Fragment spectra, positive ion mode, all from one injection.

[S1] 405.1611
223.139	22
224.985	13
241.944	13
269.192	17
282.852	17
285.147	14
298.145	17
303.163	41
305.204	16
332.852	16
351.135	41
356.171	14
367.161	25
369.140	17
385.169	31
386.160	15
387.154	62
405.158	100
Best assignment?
Losses from the precursor: H2O to 387.154, 2 H2O to 369.140. Retention time: 5.8 min.

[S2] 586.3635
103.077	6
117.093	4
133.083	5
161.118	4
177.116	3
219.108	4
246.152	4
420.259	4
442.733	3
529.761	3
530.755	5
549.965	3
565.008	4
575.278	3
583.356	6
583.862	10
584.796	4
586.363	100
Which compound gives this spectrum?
No confident match or formula. Retention time: 5.3 min.

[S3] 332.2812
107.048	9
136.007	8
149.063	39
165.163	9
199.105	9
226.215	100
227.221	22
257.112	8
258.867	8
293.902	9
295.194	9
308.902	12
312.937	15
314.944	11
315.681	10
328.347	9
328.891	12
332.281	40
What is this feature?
Composition C18H38NO4+; not identified further. This scan alone may not settle the call. Retention time: 5.4 min.

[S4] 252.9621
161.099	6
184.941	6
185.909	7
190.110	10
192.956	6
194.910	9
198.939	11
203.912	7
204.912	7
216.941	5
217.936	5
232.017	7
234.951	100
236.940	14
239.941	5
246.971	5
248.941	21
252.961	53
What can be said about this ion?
Reads as inorganic or metal-containing ion. Retention time: 5.3 min.

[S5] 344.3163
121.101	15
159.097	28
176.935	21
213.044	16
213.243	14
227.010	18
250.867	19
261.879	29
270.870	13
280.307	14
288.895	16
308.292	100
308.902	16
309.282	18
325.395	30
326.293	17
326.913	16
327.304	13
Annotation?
Tentative composition C20H42NO3+. Some main peaks are unassigned, so the spectrum may be mixed. Retention time: 5.4 min.

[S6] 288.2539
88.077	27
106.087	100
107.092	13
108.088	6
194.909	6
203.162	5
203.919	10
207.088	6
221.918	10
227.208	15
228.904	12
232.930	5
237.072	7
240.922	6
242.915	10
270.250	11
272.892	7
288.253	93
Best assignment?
[M+H]+ of C16H33NO3; a weak lead is Lauryl diethanolamide, CCCCCCCCCCCC(=O)N(CCO)CCO or something close to it. Retention time: 5.3 min.
Candidates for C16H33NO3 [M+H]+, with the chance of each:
Lauryl diethanolamide, CCCCCCCCCCCC(=O)N(CCO)CCO, p=39%
none of these, p=61%
Peak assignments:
m/z 88.077 C4H10NO+
m/z 106.087 C4H12NO2+
m/z 203.162 C11H23O3+
m/z 288.253 C16H34NO3+ (precursor)

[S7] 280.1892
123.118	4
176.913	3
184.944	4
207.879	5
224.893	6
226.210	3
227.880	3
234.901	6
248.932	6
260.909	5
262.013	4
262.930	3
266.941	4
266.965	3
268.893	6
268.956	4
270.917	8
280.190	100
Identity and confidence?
Tentative composition C14H27NNaO3+. This ion alone may not settle the call. Retention time: 5.4 min.

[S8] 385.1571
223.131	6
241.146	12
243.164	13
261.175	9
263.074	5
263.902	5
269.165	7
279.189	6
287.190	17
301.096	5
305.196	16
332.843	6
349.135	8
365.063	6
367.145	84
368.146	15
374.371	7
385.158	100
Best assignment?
Losses from the precursor: H2O to 367.145, 2 H2O to 349.135. Retention time: 5.9 min.

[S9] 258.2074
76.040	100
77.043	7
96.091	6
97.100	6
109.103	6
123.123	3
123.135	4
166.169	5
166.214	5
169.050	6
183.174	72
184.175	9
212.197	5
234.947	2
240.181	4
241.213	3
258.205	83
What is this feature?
[M+H]+ of C14H27NO3; a weak lead is N-Lauroylglycine, CCCCCCCCCCCC(=O)NCC(=O)O or something close to it. This scan alone may not settle the call. Retention time: 5.4 min.
Candidates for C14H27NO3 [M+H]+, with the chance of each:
N-Lauroylglycine, CCCCCCCCCCCC(=O)NCC(=O)O, p=64%
none of these, p=36%
Peak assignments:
m/z 76.040 C2H6NO2+
m/z 97.100 C7H13+
m/z 109.103 C8H13+
m/z 183.174 C12H23O+
m/z 258.205 C14H28NO3+ (precursor)

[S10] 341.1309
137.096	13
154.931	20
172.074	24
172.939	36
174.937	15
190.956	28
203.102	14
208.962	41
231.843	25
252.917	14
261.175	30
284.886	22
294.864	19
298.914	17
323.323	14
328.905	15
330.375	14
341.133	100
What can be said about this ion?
Losses from the precursor: SO3 to 261.175. Retention time: 5.5 min.

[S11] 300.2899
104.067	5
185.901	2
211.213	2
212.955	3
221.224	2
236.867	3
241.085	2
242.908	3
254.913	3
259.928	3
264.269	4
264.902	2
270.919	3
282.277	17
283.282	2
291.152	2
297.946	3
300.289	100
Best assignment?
C18H38NO2+; most likely C18H37NO2 as [M+H]+. No structure assigned. Retention time: 5.5 min.

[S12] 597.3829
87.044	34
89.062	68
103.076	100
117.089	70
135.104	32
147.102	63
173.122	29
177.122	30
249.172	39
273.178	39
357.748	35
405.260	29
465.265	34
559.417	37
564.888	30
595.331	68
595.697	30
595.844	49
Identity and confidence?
Not annotated. Retention time: 5.3 min.

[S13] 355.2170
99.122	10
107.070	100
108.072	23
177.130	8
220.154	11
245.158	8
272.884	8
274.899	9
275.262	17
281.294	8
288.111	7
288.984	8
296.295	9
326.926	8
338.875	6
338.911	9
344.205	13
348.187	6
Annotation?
[M+H]+ of C16H34O6S; a weak lead is 2-(2-dodecoxyethoxy)ethyl hydrogen sulfate, CCCCCCCCCCCCOCCOCCOS(=O)(=O)O or something close to it. Likely class: Organic sulfuric acids and derivatives. This scan alone may not settle the call. Retention time: 6.0 min.
Candidates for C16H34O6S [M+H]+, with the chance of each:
2-(2-dodecoxyethoxy)ethyl hydrogen sulfate, CCCCCCCCCCCCOCCOCCOS(=O)(=O)O, p=65%
none of these, p=35%
Peak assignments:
m/z 107.070 C4H11O3+
m/z 177.130 C9H21OS+
m/z 245.158 C13H25O2S+

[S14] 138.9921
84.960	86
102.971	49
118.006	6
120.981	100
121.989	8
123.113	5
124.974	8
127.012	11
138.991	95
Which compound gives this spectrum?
Likely calcium adduct ion: CaCH7O5+. Retention time: 5.9 min.

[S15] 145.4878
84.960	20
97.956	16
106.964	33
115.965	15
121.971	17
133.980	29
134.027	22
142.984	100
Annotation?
Reads as inorganic or metal-containing ion. Retention time: 5.7 min.

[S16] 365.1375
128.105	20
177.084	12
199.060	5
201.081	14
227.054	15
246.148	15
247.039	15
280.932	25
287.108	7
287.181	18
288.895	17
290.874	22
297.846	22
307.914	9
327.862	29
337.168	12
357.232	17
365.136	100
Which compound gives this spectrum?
Composition C20H22NaO5+; not identified further. This ion alone may not settle the call. Some main peaks are unassigned, so the spectrum may be mixed. Retention time: 5.9 min.

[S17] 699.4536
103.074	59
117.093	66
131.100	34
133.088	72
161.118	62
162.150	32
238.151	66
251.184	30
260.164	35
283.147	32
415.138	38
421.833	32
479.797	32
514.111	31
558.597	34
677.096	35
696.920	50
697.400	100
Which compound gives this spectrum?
No annotation. Retention time: 5.6 min.

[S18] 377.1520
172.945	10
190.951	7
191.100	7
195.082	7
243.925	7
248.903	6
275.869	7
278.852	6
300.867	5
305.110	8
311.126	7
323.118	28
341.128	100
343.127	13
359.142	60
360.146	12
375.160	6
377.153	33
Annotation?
Tentative composition C22H21N2O4+. This scan alone may not settle the call. Retention time: 5.4 min.
Candidates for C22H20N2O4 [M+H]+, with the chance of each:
2,5-bis(4-methylanilino)terephthalic acid, Cc1ccc(Nc2cc(C(=O)O)c(Nc3ccc(C)cc3)cc2C(=O)O)cc1, p=24%
2,5-bis(2-methylanilino)terephthalic acid, Cc1ccccc1Nc1cc(C(=O)O)c(Nc2ccccc2C)cc1C(=O)O, p=6%
none of these, p=70%
Peak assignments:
m/z 195.082 C14H11O+
m/z 305.110 C22H13N2+
m/z 311.126 C19H19O4+
m/z 323.118 C22H15N2O+
m/z 341.128 C22H17N2O2+
m/z 359.142 C22H19N2O3+
m/z 377.153 C22H21N2O4+ (precursor)

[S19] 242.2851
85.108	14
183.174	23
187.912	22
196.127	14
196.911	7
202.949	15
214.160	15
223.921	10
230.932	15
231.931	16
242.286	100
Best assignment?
Tentative composition C16H36N+. This scan alone may not settle the call. Some main peaks are unassigned, so the spectrum may be mixed. Retention time: 6.0 min.

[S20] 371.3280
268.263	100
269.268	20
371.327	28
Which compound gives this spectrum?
Tentative composition C21H43N2O3+. Retention time: 5.3 min.
Peak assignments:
m/z 268.263 C17H34NO+
m/z 371.327 C21H43N2O3+ (precursor)

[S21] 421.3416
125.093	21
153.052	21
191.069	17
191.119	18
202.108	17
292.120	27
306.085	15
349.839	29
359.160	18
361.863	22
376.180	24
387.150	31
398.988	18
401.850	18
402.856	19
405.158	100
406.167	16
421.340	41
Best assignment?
Tentative composition C23H46N2NaO3+. This ion alone may not settle the call. Some main peaks are unassigned, so the spectrum may be mixed. Retention time: 5.9 min.

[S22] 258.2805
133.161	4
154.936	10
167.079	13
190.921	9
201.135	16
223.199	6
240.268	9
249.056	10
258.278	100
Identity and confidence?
Tentative composition C16H36NO+. This scan alone may not settle the call. Retention time: 5.6 min.

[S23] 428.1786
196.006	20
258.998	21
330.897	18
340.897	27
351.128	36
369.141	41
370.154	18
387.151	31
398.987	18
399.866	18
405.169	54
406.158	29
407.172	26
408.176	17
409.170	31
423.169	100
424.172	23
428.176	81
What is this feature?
Losses from the precursor: HF to 408.176. Retention time: 5.8 min.

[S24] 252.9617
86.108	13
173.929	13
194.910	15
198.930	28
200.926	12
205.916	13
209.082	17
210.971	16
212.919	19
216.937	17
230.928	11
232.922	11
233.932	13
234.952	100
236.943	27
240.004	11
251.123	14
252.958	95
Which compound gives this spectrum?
Losses from the precursor: H2O to 234.952, 3 H2O to 198.930. Retention time: 5.7 min.

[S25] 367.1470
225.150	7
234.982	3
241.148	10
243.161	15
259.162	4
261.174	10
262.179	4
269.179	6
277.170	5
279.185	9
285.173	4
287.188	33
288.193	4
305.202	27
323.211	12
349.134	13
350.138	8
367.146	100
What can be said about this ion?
Losses from the precursor: H2O to 349.134, SO3 to 287.188. Retention time: 5.8 min.

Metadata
Sample origin: Homo sapiens
Acquired on: maXis
Extract: ethanol-water 1:1
Material: facial skin swab
Method: C18 reverse phase, ESI positive, maXis
Clinical group: healthy
Study: Shiseido skin samples
